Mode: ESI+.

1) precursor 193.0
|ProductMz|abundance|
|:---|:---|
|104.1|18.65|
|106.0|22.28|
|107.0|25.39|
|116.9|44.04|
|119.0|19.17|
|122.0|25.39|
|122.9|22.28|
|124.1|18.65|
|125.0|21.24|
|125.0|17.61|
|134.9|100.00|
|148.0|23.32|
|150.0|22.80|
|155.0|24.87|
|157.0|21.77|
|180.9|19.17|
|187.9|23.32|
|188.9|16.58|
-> Likely inorganic or metal-containing ion. tR 75 s.

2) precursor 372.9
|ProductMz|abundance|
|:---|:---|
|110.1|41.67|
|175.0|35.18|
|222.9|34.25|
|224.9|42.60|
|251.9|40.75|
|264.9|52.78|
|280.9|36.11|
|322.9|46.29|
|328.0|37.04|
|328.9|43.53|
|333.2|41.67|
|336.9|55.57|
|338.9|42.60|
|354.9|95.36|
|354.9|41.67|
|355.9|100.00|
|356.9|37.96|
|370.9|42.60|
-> Likely inorganic or metal-containing ion. tR 77 s.

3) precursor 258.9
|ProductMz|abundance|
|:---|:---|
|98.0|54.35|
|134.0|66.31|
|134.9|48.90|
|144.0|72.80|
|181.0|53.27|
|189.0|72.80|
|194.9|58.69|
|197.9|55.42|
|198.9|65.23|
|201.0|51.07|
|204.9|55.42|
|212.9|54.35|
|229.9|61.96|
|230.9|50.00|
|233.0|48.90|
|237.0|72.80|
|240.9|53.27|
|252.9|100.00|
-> Likely inorganic or metal-containing ion. tR 78 s.

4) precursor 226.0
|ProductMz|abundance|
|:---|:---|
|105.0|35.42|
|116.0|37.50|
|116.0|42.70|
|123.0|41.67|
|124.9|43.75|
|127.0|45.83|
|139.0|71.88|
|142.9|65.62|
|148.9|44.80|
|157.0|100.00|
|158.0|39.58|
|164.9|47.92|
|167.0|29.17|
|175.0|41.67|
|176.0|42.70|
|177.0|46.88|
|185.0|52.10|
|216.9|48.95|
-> Likely inorganic or metal-containing ion. tR 88 s.

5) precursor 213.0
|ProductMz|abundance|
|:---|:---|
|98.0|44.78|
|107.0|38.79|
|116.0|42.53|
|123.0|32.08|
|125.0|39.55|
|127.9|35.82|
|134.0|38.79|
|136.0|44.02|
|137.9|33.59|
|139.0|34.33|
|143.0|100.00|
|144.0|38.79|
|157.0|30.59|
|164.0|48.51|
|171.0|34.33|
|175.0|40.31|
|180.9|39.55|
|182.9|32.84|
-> Likely inorganic or metal-containing ion. tR 88 s.

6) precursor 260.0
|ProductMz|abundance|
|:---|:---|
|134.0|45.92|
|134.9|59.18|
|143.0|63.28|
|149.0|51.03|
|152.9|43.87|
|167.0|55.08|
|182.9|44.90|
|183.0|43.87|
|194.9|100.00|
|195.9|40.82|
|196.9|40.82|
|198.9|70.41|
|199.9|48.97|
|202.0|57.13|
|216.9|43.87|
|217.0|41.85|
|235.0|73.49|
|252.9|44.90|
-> Likely inorganic or metal-containing ion. tR 104 s.

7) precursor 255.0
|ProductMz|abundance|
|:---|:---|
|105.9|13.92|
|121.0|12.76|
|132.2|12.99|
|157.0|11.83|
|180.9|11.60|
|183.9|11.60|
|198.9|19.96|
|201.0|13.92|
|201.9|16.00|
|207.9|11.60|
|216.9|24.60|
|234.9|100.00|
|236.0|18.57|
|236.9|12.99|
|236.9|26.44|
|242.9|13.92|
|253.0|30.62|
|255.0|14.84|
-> Likely inorganic or metal-containing ion. tR 104 s.

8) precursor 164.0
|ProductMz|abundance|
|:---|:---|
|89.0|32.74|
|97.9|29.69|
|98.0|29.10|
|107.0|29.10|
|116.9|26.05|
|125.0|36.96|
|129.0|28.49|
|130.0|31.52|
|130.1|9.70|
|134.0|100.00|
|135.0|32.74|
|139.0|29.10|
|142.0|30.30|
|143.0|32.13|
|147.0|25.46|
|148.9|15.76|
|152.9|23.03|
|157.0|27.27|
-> Likely inorganic or metal-containing ion. tR 106 s.

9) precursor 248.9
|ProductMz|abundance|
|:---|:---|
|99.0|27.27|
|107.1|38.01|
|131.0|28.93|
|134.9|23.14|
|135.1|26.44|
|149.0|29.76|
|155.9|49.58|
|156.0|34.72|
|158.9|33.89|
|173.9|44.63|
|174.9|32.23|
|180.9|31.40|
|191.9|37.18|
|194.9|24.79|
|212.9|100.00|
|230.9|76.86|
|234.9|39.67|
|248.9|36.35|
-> Likely inorganic or metal-containing ion. tR 128 s.

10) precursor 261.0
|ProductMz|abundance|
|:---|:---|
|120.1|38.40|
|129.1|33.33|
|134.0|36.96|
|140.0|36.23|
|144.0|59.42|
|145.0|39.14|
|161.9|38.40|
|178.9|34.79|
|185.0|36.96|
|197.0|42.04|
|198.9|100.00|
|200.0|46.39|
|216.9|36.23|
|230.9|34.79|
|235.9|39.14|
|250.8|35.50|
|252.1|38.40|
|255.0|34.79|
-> Likely inorganic or metal-containing ion. tR 151 s.

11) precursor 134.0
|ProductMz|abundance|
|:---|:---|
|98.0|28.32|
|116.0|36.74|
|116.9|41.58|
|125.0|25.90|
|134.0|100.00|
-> Likely inorganic or metal-containing ion. tR 157 s.

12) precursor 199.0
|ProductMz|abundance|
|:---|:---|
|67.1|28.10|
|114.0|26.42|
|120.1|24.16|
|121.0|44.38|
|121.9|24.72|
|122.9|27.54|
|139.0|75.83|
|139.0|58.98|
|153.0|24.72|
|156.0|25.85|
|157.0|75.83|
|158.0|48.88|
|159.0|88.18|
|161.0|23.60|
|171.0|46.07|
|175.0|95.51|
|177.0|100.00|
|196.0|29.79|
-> Likely inorganic or metal-containing ion. tR 173 s.

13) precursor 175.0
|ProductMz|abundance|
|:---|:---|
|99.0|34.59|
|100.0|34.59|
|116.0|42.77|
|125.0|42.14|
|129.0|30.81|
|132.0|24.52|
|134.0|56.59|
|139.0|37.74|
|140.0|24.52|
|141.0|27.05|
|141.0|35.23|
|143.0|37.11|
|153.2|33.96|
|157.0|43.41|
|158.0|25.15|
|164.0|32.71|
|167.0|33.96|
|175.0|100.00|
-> Likely inorganic or metal-containing ion. tR 180 s.

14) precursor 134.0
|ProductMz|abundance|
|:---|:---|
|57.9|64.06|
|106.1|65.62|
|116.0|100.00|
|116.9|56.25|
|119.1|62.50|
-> Likely inorganic or metal-containing ion. tR 231 s.

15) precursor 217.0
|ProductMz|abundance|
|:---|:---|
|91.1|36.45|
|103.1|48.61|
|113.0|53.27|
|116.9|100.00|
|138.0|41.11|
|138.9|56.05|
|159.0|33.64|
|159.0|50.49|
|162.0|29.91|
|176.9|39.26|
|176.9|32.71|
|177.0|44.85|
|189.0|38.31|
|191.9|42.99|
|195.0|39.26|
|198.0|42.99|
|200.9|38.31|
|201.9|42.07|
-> Likely inorganic or metal-containing ion. tR 238 s.

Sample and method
Source given for the study: Bryozoan and Tunicates
MS platform: maXis
Preparation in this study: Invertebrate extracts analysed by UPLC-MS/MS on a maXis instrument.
Study design: Extracts of bryozoan and tunicate invertebrates from a reef were profiled by UPLC-MS/MS for molecular networking.
Material: invertebrate extract (bryozoan or tunicate)
Method: UPLC-MS/MS, maXis
Dataset: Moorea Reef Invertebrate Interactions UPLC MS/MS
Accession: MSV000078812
